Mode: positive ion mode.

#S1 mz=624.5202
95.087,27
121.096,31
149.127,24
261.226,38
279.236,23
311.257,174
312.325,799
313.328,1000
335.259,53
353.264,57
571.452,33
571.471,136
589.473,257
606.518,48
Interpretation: Composition C37H70NO6+; not identified further. Retention time: 9.9 min.

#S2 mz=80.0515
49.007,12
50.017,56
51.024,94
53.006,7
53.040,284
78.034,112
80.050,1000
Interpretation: Composition C5H6N+; not identified further. Retention time: 9.9 min.

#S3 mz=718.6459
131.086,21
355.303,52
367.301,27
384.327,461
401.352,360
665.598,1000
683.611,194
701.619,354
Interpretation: C44H84N3O4+; most likely C44H80N2O4 as [M+NH4]+. No structure assigned. Retention time: 10.0 min.
Ranked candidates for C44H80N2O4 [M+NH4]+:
0.30 CCCCCCC(O)CCCCCCCCCCC(=O)NCc1cccc(CNC(=O)CCCCCCCCCCC(O)CCCCCC)c1
0.08 CCCCCCC(O)CCCCCCCCCCC(=O)NCc1ccc(CNC(=O)CCCCCCCCCCC(O)CCCCCC)cc1
0.62 none of these
Assigned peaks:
384.327 = C26H42NO+
401.352 = C26H45N2O+
665.598 = C44H77N2O2+ (loss of 2 H2O + NH3)
683.611 = C44H79N2O3+ (loss of H2O + NH3)
701.619 = C44H81N2O4+ (loss of NH3)

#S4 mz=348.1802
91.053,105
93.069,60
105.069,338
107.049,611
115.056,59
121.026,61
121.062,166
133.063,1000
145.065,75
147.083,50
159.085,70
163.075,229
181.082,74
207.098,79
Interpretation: C19H26NO5+; most likely C19H22O5 as [M+NH4]+. No structure assigned. Retention time: 9.9 min.
Ranked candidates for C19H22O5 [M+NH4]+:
0.18 OCC(O)COc1ccc(Cc2ccc(OCC3CO3)cc2)cc1
0.06 OCC(O)COc1ccccc1Cc1ccccc1OCC1CO1
0.05 OCC(O)COc1ccccc1Cc1ccc(OCC2CO2)cc1
0.71 none of these
Assigned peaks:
91.053 = C7H7+
93.069 = C7H9+
105.069 = C8H9+
107.049 = C7H7O+
145.065 = C10H9O+
163.075 = C10H11O2+ (loss of C9H15NO3)

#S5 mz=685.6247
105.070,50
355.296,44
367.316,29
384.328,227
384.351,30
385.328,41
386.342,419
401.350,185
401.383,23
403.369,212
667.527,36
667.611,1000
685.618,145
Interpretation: C44H81N2O3+; most likely C44H80N2O3 as [M+H]+. No structure assigned. Class: Fatty Acyls. Retention time: 9.9 min.
Ranked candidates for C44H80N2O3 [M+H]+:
0.16 CCCCCCCCCCCCCCCCCC(=O)NCc1cccc(CNC(=O)CCCCCCCCCCC(O)CCCCCC)c1
0.03 CCCCCCCCCCCCCCCCCC(=O)NCc1cccc(CNC(=O)CCCCCCCCCCCCCCCCCO)c1 (in silico)
0.81 none of these
Assigned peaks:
105.070 = C8H9+
355.296 = C20H39N2O3+
384.328 = C26H42NO+
386.342 = C26H44NO+
401.350 = C26H45N2O+
403.369 = C26H47N2O+
667.611 = C44H79N2O2+ (loss of H2O)
685.618 = precursor

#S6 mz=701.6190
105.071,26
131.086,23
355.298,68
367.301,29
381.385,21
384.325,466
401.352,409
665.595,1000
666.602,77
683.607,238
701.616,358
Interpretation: Tentatively CCCCCCC(O)CCCCCCCCCCC(=O)NCc1cccc(CNC(=O)CCCCCCCCCCC(O)CCCCCC)c1 or a related isomer (C44H80N2O4, [M+H]+). Retention time: 9.9 min.
Ranked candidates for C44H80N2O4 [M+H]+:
0.55 CCCCCCC(O)CCCCCCCCCCC(=O)NCc1cccc(CNC(=O)CCCCCCCCCCC(O)CCCCCC)c1
0.05 CCCCCCC(O)CCCCCCCCCCC(=O)NCc1ccc(CNC(=O)CCCCCCCCCCC(O)CCCCCC)cc1
0.40 none of these
Assigned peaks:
384.325 = C26H42NO+
401.352 = C26H45N2O+
665.595 = C44H77N2O2+ (loss of 2 H2O)
683.607 = C44H79N2O3+ (loss of H2O)
701.616 = precursor

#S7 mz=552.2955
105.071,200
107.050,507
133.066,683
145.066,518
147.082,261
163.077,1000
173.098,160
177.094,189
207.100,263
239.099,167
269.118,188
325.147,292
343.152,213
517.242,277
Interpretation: Ion formula probably C32H42NO7+. Retention time: 9.9 min.
Assigned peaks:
105.071 = C8H9+
107.050 = C7H7O+
133.066 = C9H9O+
145.066 = C10H9O+
207.100 = C12H15O3+
269.118 = C17H17O3+
343.152 = C20H23O5+

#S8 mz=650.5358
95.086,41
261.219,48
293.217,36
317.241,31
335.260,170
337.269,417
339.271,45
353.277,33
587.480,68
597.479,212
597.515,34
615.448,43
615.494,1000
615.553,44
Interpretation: Ion formula probably C39H72NO6+. Retention time: 9.9 min.
Assigned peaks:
95.086 = C7H11+
335.260 = C21H35O3+
615.494 = C39H67O5+ (loss of H2O + NH3)

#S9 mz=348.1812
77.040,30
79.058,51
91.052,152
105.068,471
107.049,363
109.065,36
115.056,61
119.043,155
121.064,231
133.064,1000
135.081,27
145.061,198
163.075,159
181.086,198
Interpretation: Ion formula probably C19H26NO5+. This ion alone may not settle the call. Retention time: 10.0 min.

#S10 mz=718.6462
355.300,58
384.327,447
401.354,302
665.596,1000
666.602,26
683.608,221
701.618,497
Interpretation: C44H84N3O4+; most likely C44H80N2O4 as [M+NH4]+. No structure assigned. Retention time: 9.9 min.
Ranked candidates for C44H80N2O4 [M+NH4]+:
0.30 CCCCCCC(O)CCCCCCCCCCC(=O)NCc1cccc(CNC(=O)CCCCCCCCCCC(O)CCCCCC)c1
0.08 CCCCCCC(O)CCCCCCCCCCC(=O)NCc1ccc(CNC(=O)CCCCCCCCCCC(O)CCCCCC)cc1
0.62 none of these
Assigned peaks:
355.300 = C25H39O+
384.327 = C26H42NO+
401.354 = C26H45N2O+
665.596 = C44H77N2O2+ (loss of 2 H2O + NH3)
683.608 = C44H79N2O3+ (loss of H2O + NH3)
701.618 = C44H81N2O4+ (loss of NH3)

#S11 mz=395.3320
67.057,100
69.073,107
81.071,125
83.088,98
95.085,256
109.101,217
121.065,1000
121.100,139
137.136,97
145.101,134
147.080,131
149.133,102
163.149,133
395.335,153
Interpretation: C28H43O+; most likely C28H42O as [M+H]+. No structure assigned. Retention time: 9.8 min.
Ranked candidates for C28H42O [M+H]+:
0.18 24-methylenecholesta-1,4-dien-3-one, C=C(CCC(C)C1CCC2C3CCC4=CC(=O)C=CC4(C)C3CCC12C)C(C)C
0.82 none of these
Assigned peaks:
81.071 = C6H9+
95.085 = C7H11+
109.101 = C8H13+
121.065 = C8H9O+
121.100 = C9H13+
145.101 = C11H13+
147.080 = C10H11O+
149.133 = C11H17+
163.149 = C12H19+
395.335 = precursor

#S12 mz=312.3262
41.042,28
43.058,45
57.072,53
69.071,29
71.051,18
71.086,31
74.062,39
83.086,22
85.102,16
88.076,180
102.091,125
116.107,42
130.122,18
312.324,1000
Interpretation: Tentatively Icosanamide, CCCCCCCCCCCCCCCCCCCC(N)=O or a related isomer (C20H41NO, [M+H]+). Retention time: 9.8 min.
Ranked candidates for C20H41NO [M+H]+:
0.35 Icosanamide, CCCCCCCCCCCCCCCCCCCC(N)=O
0.65 none of these
Assigned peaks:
71.086 = C5H11+
83.086 = C6H11+
85.102 = C6H13+
88.076 = C4H10NO+
102.091 = C5H12NO+
116.107 = C6H14NO+ (loss of C14H28)
130.122 = C7H16NO+ (loss of C13H26)
312.324 = precursor

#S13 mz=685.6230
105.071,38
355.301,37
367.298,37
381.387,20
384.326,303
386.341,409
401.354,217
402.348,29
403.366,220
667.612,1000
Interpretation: C44H81N2O3+; most likely C44H80N2O3 as [M+H]+. No structure assigned. Retention time: 10.0 min.
Ranked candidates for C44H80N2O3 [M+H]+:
0.16 CCCCCCCCCCCCCCCCCC(=O)NCc1cccc(CNC(=O)CCCCCCCCCCC(O)CCCCCC)c1
0.03 CCCCCCCCCCCCCCCCCC(=O)NCc1cccc(CNC(=O)CCCCCCCCCCCCCCCCCO)c1 (in silico)
0.81 none of these
Assigned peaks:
384.326 = C26H42NO+
386.341 = C26H44NO+
401.354 = C26H45N2O+
403.366 = C26H47N2O+
667.612 = C44H79N2O2+ (loss of H2O)

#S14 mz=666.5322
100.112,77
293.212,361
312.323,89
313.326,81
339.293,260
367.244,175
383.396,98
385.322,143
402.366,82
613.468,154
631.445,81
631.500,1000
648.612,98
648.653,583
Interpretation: Composition C39H72NO7+; not identified further. This scan alone may not settle the call. Retention time: 9.9 min.

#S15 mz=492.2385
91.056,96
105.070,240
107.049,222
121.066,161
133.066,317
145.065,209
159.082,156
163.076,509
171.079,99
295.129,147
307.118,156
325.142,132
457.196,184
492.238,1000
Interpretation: C29H34NO6+; most likely C29H30O6 as [M+NH4]+. No structure assigned. Retention time: 10.0 min.
Ranked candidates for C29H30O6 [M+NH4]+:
0.09 c1ccc(OCC2CO2)c(Cc2cccc(Cc3ccccc3OCC3CO3)c2OCC2CO2)c1
0.06 CC(c1ccc(OCC2CO2)cc1)(c1ccc(OCC2CO2)cc1)c1ccc(OCC2CO2)cc1
0.04 c1cc(OCC2CO2)ccc1Cc1ccc(Cc2ccc(OCC3CO3)cc2)c(OCC2CO2)c1
0.81 none of these
Assigned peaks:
91.056 = C7H7+
105.070 = C8H9+
107.049 = C7H7O+
133.066 = C9H9O+
145.065 = C10H9O+
163.076 = C10H11O2+
171.079 = C12H11O+
307.118 = C16H19O6+ (loss of C13H15N)
325.142 = C20H21O4+ (loss of C9H13NO2)
492.238 = precursor

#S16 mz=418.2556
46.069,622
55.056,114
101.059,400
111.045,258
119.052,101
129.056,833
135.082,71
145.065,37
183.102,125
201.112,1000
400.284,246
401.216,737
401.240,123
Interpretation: Ranked ion formulas (unconfirmed): C19H36N3O7+, score 0.09. Fragments with one fitting formula: 111.045 C6H7O2+. Retention time: 10.0 min.

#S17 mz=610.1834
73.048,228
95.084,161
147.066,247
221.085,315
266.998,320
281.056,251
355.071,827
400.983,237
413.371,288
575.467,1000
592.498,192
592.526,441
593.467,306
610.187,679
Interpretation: Not annotated. Retention time: 9.9 min.

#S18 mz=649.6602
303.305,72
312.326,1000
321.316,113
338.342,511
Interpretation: Ion formula probably C42H85N2O2+. Retention time: 9.8 min.
Assigned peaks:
303.305 = C22H39+
312.326 = C20H42NO+
321.316 = C22H41O+
338.342 = C22H44NO+

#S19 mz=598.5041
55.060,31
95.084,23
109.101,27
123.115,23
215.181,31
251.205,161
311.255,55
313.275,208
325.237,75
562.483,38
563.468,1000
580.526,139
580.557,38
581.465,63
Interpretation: Ion formula probably C35H68NO6+. Retention time: 10.0 min.
Assigned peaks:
313.275 = C19H37O3+
325.237 = C19H33O4+
563.468 = C35H63O5+ (loss of H2O + NH3)

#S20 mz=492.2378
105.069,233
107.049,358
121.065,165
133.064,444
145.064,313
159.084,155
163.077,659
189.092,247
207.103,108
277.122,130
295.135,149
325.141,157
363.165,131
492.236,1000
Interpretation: Composition C29H34NO6+; not identified further. Retention time: 9.9 min.
Assigned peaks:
105.069 = C8H9+
107.049 = C7H7O+
121.065 = C8H9O+
133.064 = C9H9O+
145.064 = C10H9O+
189.092 = C12H13O2+
207.103 = C12H15O3+
277.122 = C19H17O2+
295.135 = C19H19O3+ (loss of C10H15NO3)
325.141 = C20H21O4+ (loss of C9H13NO2)
363.165 = C26H21NO+•
492.236 = precursor

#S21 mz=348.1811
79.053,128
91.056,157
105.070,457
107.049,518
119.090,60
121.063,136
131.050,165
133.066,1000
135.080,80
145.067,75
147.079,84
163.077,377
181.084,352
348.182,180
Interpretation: C19H26NO5+; most likely C19H22O5 as [M+NH4]+. No structure assigned. Retention time: 9.9 min.
Ranked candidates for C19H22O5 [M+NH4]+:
0.18 OCC(O)COc1ccc(Cc2ccc(OCC3CO3)cc2)cc1
0.06 OCC(O)COc1ccccc1Cc1ccccc1OCC1CO1
0.05 OCC(O)COc1ccccc1Cc1ccc(OCC2CO2)cc1
0.71 none of these
Assigned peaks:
79.053 = C6H7+
105.070 = C8H9+
107.049 = C7H7O+
131.050 = C9H7O+
133.066 = C9H9O+
135.080 = C9H11O+
348.182 = precursor

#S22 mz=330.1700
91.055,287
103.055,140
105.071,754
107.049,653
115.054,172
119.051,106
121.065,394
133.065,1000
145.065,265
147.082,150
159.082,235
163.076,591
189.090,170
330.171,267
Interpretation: Tentatively c1cc(OCC2CO2)ccc1Cc1ccc(OCC2CO2)cc1 or a related isomer (C19H20O4, [M+NH4]+). Class: Benzene and substituted derivatives. Retention time: 9.9 min.
Ranked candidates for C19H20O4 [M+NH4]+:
0.30 c1cc(OCC2CO2)ccc1Cc1ccc(OCC2CO2)cc1
0.12 c1ccc(OCC2CO2)c(Cc2ccccc2OCC2CO2)c1
0.07 c1ccc(OCC2CO2)c(Cc2ccc(OCC3CO3)cc2)c1
0.51 none of these
Assigned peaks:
91.055 = C7H7+
103.055 = C8H7+
107.049 = C7H7O+
115.054 = C9H7+
121.065 = C8H9O+
133.065 = C9H9O+ (loss of C10H15NO3)
145.065 = C10H9O+ (loss of C9H15NO3)
163.076 = C10H11O2+ (loss of C9H13NO2)
189.090 = C12H13O2+ (loss of C7H11NO2)
330.171 = precursor

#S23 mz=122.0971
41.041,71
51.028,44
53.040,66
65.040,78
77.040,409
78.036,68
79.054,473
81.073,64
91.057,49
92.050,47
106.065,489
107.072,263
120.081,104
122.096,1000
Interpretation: Neutral losses: C2H7N to 77.040. Fragments with one fitting formula: 120.081 C8H10N+, 106.065 C7H8N+, 92.050 C6H6N+, 79.054 C6H7+. Retention time: 9.9 min.

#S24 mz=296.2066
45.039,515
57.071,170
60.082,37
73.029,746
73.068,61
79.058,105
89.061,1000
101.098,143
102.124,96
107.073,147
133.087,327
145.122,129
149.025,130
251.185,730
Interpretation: Neutral losses: CH3NO to 251.185. Fragments with one fitting formula: 73.029 C3H5O2+. Retention time: 10.0 min.

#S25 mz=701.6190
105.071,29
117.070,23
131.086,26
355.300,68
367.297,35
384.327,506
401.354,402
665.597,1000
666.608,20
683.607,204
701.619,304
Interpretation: Tentatively CCCCCCC(O)CCCCCCCCCCC(=O)NCc1cccc(CNC(=O)CCCCCCCCCCC(O)CCCCCC)c1 or a related isomer (C44H80N2O4, [M+H]+). Retention time: 10.0 min.
Ranked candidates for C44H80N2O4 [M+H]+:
0.55 CCCCCCC(O)CCCCCCCCCCC(=O)NCc1cccc(CNC(=O)CCCCCCCCCCC(O)CCCCCC)c1
0.05 CCCCCCC(O)CCCCCCCCCCC(=O)NCc1ccc(CNC(=O)CCCCCCCCCCC(O)CCCCCC)cc1
0.40 none of these
Assigned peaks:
355.300 = C25H39O+
384.327 = C26H42NO+
401.354 = C26H45N2O+
665.597 = C44H77N2O2+ (loss of 2 H2O)
683.607 = C44H79N2O3+ (loss of H2O)
701.619 = precursor

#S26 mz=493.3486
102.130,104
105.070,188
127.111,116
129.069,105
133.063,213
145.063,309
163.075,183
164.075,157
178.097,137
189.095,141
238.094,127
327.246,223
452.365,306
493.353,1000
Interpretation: Ion formula probably C27H50NaO6+. This scan alone may not settle the call. Retention time: 9.8 min.
Assigned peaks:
105.070 = C8H9+
127.111 = C8H15O+
129.069 = C10H9+
133.063 = C7H10NaO+
145.063 = C8H10NaO+
163.075 = C10H11O2+
493.353 = precursor

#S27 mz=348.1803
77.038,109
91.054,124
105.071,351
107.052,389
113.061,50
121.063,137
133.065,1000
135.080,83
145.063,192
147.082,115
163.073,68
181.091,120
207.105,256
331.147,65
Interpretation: Ion formula probably C19H26NO5+. This ion alone may not settle the call. Retention time: 10.0 min.
Assigned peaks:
77.038 = C6H5+
91.054 = C7H7+
105.071 = C8H9+
113.061 = C6H9O2+
133.065 = C9H9O+
135.080 = C9H11O+
147.082 = C10H11O+

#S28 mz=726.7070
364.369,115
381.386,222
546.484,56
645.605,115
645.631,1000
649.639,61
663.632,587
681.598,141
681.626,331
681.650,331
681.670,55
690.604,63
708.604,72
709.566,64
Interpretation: Ranked ion formulas (unconfirmed): C49H92NO2+, score 0.25. Neutral losses: C2H7N to 681.650. Retention time: 10.0 min.

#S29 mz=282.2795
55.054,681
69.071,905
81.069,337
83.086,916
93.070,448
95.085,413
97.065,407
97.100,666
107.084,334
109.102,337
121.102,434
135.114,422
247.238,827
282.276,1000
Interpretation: Fragments with one fitting formula: 109.102 C8H13+, 95.085 C7H11+, 83.086 C6H11+, 55.054 C4H7+. Retention time: 10.0 min.

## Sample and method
Source given for the study: unidentified soil organisms
Mass spectrometer: TripleTOF 5600
Sample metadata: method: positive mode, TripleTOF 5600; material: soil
Dataset: Nitrogen deposition soil samples
Tags: untargeted soil metabolomics
MassIVE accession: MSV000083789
